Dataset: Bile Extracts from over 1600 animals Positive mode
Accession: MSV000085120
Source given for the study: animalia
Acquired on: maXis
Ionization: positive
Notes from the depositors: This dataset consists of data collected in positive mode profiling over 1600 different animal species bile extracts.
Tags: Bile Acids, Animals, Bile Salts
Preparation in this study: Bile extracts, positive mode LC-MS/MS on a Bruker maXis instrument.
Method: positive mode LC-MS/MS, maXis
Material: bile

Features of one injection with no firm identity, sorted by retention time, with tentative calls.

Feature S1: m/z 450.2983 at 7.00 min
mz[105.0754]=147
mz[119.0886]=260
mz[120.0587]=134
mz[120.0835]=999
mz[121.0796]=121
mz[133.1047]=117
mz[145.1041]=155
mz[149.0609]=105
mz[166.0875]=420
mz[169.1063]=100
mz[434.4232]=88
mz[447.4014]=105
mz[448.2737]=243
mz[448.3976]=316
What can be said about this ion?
Best ion formula, uncertain: C29H40NO3+. Some main peaks are unassigned, so the spectrum may be mixed.

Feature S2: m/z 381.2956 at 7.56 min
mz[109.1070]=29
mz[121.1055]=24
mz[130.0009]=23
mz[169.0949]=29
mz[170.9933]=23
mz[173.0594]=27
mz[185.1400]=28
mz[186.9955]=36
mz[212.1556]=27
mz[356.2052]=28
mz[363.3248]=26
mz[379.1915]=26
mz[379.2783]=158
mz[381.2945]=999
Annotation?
Composition C21H42NaO4+; not identified further. This ion alone may not settle the call.

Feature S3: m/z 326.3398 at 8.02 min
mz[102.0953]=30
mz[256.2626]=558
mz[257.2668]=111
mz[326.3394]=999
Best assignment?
Likely formula C21H43NO ([M+H]+, ion C21H44NO+). Class: Fatty Acyls. Estimated probability 1.00.
Fragment ions: 326.3394: C21H44NO+ (precursor); 256.2626: C16H34NO+ loss of C5H10
Structure candidates for C21H43NO [M+H]+, most likely first: amylamine-C16:0, CCCCCCCCCCCCCCCC(=O)NCCCCC 16%; N-(3-methylbutyl)hexadecanamide, CCCCCCCCCCCCCCCC(=O)NCCC(C)C 10%; CCCCCCCCCCCCCCCC(=O)NCC(C)CC (in silico) 6%; none of these 68%

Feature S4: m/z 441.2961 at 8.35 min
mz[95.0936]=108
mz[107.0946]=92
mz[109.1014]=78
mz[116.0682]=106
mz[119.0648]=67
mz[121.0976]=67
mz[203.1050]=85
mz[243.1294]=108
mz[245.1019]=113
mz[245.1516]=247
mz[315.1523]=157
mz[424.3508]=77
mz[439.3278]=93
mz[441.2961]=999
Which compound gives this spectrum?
Composition C26H42NaO4+; not identified further. This scan alone may not settle the call.

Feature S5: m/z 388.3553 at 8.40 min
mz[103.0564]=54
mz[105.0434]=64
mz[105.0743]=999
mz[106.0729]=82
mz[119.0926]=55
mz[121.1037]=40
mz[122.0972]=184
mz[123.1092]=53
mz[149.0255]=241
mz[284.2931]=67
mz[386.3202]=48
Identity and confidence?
Best ion formula, uncertain: C26H46NO+. This scan alone may not settle the call. Some main peaks are unassigned, so the spectrum may be mixed.

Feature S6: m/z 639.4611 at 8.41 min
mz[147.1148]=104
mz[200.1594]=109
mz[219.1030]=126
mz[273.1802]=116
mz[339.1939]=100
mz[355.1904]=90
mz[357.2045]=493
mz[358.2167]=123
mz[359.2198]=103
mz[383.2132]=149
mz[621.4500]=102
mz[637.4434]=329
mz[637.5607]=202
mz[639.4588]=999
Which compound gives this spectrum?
Neutral losses: H2O to 621.4500. No formula scored well. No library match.

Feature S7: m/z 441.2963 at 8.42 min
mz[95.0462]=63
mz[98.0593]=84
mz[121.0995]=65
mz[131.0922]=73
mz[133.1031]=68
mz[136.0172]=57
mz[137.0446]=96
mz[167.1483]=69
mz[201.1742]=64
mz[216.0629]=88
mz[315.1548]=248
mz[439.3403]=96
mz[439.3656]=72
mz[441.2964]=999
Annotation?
Composition C26H42NaO4+; not identified further. This scan alone may not settle the call.

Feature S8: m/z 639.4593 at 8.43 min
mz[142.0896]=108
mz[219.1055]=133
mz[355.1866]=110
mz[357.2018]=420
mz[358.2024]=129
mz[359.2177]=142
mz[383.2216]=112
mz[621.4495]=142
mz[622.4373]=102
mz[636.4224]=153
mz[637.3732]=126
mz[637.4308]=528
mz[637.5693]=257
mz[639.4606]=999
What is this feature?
Neutral losses: NH3 to 622.4373, H2O to 621.4495. No formula scored well. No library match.

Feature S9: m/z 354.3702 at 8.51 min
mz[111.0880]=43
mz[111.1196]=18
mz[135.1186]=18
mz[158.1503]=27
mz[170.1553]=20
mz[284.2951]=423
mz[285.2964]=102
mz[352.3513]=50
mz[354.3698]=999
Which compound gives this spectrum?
[M+H]+ of C23H47NO; a weak lead is amylamine-C18:0, CCCCCCCCCCCCCCCCCC(=O)NCCCCC or something close to it. This scan alone may not settle the call. Estimated probability 0.67.
Fragment ions: 354.3698: C23H48NO+ (precursor); 284.2951: C18H38NO+ loss of C5H10; 170.1553: C10H20NO+; 135.1186: C10H15+
Structure candidates for C23H47NO [M+H]+, most likely first: amylamine-C18:0, CCCCCCCCCCCCCCCCCC(=O)NCCCCC 6%; N-dodecylundecanamide, CCCCCCCCCCCCNC(=O)CCCCCCCCCC 3%; N-(3-methylbutyl)octadecanamide, CCCCCCCCCCCCCCCCCC(=O)NCCC(C)C 3%; none of these 88%

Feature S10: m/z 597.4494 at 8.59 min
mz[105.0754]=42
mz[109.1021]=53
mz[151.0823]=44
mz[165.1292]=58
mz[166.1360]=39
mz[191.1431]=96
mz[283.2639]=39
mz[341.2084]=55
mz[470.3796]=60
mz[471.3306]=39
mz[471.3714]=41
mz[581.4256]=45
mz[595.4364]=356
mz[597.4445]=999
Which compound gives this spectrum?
Low-mass fragments fit 165.1292 C11H17O+, 109.1021 C8H13+. No formula scored well. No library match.

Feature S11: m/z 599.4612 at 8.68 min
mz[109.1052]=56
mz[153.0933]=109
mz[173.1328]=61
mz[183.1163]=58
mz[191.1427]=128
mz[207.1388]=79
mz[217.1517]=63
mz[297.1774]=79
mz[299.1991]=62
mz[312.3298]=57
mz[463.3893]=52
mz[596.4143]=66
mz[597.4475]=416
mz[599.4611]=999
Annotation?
Best ion formula, uncertain: C36H64NaO5+. This scan alone may not settle the call.

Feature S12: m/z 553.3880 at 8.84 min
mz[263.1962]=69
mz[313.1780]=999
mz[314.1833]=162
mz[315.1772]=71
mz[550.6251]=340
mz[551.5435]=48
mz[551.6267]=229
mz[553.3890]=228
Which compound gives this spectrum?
Best ion formula, uncertain: C30H58NaO5S+. Estimated probability 0.71.
Fragment ions: 553.3890: C30H58NaO5S+ (precursor); 313.1780: C15H30NaO3S+; 263.1962: C15H28NaO2+
Structure candidates for C30H58O5S [M+Na]+, most likely first: Didodecyl 3,3'-sulphinylbispropionate, CCCCCCCCCCCCOC(=O)CC[S+]([O-])CCC(=O)OCCCCCCCCCCCC 37%; none of these 63%

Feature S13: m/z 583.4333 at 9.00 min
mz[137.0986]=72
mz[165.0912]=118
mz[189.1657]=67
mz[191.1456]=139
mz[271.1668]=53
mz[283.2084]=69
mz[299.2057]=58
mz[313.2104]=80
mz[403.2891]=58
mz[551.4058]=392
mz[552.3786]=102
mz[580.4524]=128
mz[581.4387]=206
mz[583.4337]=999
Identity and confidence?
Neutral losses: CH4O to 551.4058. No formula scored well. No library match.

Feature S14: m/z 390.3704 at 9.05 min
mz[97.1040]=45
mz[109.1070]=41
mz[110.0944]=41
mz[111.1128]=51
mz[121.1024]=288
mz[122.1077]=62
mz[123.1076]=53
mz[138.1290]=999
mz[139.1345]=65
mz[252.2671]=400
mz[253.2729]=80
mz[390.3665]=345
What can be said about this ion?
Tentative formulas, best first: C26H48NO+ (score 0.70, explains 58%). If right, neutral C26H47NO, [M+H]+. If C26H48NO+: peaks explained: 252.2671 C17H34N+, 138.1290 C9H16N+, 121.1024 C9H13+. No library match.

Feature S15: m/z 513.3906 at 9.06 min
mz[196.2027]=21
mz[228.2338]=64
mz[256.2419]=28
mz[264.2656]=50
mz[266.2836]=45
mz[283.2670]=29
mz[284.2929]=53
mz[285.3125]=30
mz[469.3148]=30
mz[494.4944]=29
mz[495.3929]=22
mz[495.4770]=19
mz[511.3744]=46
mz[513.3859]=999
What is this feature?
Best ion formula, uncertain: C28H53N2O6+. This scan alone may not settle the call.

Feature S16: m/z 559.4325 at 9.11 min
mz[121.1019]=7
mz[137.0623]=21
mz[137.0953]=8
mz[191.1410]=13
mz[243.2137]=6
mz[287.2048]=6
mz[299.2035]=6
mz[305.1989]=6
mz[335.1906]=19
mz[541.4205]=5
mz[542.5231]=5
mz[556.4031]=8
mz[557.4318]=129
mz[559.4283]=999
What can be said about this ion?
Best ion formula, uncertain: C33H60NaO5+. This scan alone may not settle the call.

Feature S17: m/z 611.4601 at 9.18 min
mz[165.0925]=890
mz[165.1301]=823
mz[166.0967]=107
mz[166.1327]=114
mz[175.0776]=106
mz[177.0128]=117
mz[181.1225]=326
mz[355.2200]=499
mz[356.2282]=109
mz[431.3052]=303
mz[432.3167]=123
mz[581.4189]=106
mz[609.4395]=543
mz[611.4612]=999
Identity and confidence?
Best ion formula, uncertain: C37H64NaO5+. This scan alone may not settle the call.

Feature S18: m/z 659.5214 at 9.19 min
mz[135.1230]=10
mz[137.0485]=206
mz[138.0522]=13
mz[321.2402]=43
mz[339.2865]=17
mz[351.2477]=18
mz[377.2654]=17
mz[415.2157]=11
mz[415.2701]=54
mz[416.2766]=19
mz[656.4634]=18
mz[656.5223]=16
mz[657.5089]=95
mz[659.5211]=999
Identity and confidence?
Composition C39H72NaO6+; not identified further. This scan alone may not settle the call.

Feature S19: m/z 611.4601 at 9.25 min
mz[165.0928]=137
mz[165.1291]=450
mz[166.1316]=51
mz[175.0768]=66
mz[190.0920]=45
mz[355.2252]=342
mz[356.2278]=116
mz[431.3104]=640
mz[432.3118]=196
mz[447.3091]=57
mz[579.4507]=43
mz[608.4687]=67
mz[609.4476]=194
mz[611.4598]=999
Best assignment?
Likely formula C37H64O5 ([M+Na]+, ion C37H64NaO5+). This scan alone may not settle the call. Estimated probability 0.73.
Fragment ions: 611.4598: C37H64NaO5+ (precursor); 431.3104: C25H44NaO4+; 355.2252: C21H32NaO3+; 175.0768: C11H11O2+; 165.1291: C11H17O+; 165.0928: C10H13O2+

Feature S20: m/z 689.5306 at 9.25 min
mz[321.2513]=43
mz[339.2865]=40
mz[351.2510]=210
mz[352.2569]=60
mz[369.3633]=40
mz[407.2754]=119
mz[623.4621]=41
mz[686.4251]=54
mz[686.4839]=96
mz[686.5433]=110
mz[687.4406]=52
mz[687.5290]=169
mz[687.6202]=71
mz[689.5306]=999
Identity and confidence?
Composition C40H74NaO7+; not identified further. This scan alone may not settle the call.

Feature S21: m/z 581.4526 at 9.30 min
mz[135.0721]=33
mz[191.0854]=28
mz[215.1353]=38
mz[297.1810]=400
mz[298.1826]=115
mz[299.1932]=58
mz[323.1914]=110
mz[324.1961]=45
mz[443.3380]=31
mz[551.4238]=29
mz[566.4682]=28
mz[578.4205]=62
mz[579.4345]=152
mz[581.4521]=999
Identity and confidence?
Composition C36H62NaO4+; not identified further. This scan alone may not settle the call.

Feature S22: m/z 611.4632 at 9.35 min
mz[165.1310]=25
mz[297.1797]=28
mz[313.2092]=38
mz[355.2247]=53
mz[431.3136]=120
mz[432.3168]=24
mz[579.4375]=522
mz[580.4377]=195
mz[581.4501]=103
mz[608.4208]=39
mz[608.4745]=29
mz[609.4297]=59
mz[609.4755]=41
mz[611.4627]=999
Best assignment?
Likely formula C37H64O5 ([M+Na]+, ion C37H64NaO5+). Estimated probability 0.78.
Fragment ions: 611.4627: C37H64NaO5+ (precursor); 581.4501: C36H62NaO4+ loss of CH2O; 579.4375: C36H60NaO4+ loss of CH4O; 355.2247: C21H32NaO3+

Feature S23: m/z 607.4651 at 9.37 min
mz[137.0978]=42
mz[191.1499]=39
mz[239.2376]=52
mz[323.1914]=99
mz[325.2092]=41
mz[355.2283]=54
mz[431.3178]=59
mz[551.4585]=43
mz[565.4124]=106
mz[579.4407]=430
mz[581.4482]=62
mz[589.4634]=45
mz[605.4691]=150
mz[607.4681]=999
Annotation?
Neutral losses: C2H4 to 579.4407. Low-mass fragments fit 137.0978 C9H13O+. No formula scored well. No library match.

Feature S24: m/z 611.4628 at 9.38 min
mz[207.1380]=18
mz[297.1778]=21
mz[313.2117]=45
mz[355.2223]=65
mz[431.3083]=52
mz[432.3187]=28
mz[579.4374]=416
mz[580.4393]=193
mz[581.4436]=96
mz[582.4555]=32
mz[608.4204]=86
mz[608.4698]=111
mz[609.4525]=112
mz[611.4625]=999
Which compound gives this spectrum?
Likely formula C37H64O5 ([M+Na]+, ion C37H64NaO5+).

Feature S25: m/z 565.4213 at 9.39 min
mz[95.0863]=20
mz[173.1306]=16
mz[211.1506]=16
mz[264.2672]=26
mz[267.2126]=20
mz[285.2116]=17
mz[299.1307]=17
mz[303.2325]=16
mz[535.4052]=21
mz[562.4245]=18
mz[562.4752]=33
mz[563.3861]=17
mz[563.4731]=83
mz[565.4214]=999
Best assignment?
Low-mass fragments fit 95.0863 C7H11+. No formula scored well. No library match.

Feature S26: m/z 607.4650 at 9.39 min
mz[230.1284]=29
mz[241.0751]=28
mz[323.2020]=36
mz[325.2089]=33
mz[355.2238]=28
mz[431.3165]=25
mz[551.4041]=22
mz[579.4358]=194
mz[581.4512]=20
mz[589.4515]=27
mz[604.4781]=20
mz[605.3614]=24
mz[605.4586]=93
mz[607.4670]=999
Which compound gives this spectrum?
Neutral losses: C2H4 to 579.4358, C4H8 to 551.4041. Tentative formulas, best first: C35H63N2O6+ (score 0.81, explains 74%). If right, neutral C35H62N2O6, [M+H]+. If C35H63N2O6+: peaks explained: 581.4512 C33H61N2O6+, 579.4358 C33H59N2O6+, 551.4041 C31H55N2O6+, 355.2238 C18H31N2O5+, 323.2020 C22H27O2+. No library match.

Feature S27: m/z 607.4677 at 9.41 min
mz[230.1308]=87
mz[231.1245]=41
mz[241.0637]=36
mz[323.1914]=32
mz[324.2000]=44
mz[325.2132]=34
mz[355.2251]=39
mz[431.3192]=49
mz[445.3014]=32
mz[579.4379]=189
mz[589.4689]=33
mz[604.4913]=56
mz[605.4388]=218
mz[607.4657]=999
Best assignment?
Best ion formula, uncertain: C38H64NaO4+. This scan alone may not settle the call.

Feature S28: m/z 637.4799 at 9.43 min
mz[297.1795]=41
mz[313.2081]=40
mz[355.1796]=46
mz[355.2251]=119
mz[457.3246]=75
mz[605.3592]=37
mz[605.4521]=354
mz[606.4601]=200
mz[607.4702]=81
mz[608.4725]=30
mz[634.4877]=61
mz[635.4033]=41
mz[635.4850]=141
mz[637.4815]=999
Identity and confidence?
Neutral losses: CH2O to 607.4702, CH4O to 605.4521. No formula scored well. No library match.

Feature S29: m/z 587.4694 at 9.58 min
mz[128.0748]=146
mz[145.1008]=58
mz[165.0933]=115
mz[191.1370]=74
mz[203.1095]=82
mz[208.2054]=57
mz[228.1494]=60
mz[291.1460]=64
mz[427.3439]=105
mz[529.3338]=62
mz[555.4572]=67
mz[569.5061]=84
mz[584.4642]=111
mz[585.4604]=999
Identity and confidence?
Best ion formula, uncertain: C35H64NaO5+. This scan alone may not settle the call.
